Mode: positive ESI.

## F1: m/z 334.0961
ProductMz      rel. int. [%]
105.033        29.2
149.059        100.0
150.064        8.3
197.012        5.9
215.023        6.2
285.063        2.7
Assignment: Tentative formulas, best first: C15H17N3O4P+ (score 0.09, explains 100%). Retention 166 s.

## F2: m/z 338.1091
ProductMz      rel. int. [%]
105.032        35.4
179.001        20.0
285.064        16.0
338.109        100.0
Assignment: Ion formula probably C18H18NaO5+. The selected precursor is its M+1 isotope peak. Retention 186 s.

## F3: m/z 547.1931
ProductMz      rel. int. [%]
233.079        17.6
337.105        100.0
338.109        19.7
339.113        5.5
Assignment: Tentative formulas, best first: C26H31N2O11+ (score 0.09, explains 100%). Retention 146 s.

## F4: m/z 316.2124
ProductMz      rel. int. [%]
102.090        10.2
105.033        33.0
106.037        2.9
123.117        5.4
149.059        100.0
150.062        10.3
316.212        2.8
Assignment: C16H30NO5+; most likely C16H29NO5 as [M+H]+. No structure assigned. A better scan would help confirm this. Estimated probability 0.84. Retention 142 s.
Fragment ions: m/z 316.212 precursor; m/z 149.059 C9H9O2+; m/z 123.117 C9H15+; m/z 105.033 C7H5O+; m/z 102.090 C5H12NO+
Possible structures for C16H29NO5 [M+H]+ (probability): COC(=O)CCC(=O)OCCN1C(C)(C)CC(O)CC1(C)C, p=9%; CC1(C)CC(OC(=O)CCCC(=O)O)CC(C)(C)N1CCO (in silico), p=3%; something else, p=88%

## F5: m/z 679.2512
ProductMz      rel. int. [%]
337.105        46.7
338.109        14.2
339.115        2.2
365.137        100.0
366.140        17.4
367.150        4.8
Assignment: Tentative formulas, best first: C40H39O10+ (score 0.13, explains 100%). Retention 133 s.

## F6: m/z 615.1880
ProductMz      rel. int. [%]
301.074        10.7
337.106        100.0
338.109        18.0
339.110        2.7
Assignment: Ion formula probably C26H40NaO11S2+. This ion alone may not settle the call. Estimated probability 0.70. Retention 156 s.

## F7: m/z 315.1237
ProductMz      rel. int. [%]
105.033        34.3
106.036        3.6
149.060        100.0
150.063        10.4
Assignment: Tentatively Diethylene glycol dibenzoate, O=C(OCCOCCOC(=O)c1ccccc1)c1ccccc1 (C18H18O5, [M+H]+). Estimated probability 0.56. Retention 162 s.
Fragment ions: m/z 149.060 C9H9O2+; m/z 105.033 C7H5O+
Possible structures for C18H18O5 [M+H]+ (probability): Diethylene glycol dibenzoate, O=C(OCCOCCOC(=O)c1ccccc1)c1ccccc1, p=56%; something else, p=44%

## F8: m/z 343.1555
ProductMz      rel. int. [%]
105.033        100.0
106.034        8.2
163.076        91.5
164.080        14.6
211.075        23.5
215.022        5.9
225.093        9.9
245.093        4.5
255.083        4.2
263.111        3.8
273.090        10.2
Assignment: Tentatively Di(propylene glycol) dibenzoate, CC(COCC(C)OC(=O)c1ccccc1)OC(=O)c1ccccc1 (C20H22O5, [M+H]+). Likely class: Benzene and substituted derivatives. Estimated probability 0.59. Retention 185 s.
Fragment ions: m/z 273.090 C19H13O2+; m/z 255.083 C19H11O+; m/z 225.093 C15H13O2+; m/z 211.075 C14H11O2+; m/z 163.076 C10H11O2+; m/z 105.033 C7H5O+
Possible structures for C20H22O5 [M+H]+ (probability): Di(propylene glycol) dibenzoate, CC(COCC(C)OC(=O)c1ccccc1)OC(=O)c1ccccc1, p=59%; 2-(2-benzoyloxypropoxy)propyl benzoate, CC(COC(=O)c1ccccc1)OCC(C)OC(=O)c1ccccc1, p=11%; 3-(3-benzoyloxypropoxy)propyl benzoate, O=C(OCCCOCCCOC(=O)c1ccccc1)c1ccccc1, p=10%; 2-(1-benzoyloxypropan-2-yloxy)propyl benzoate, CC(COC(=O)c1ccccc1)OC(C)COC(=O)c1ccccc1, p=9%; something else, p=11%

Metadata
Acquired on: maXis
Run type: blank
Method: C18 RP-UPLC maXis Impact positive mode
Tags: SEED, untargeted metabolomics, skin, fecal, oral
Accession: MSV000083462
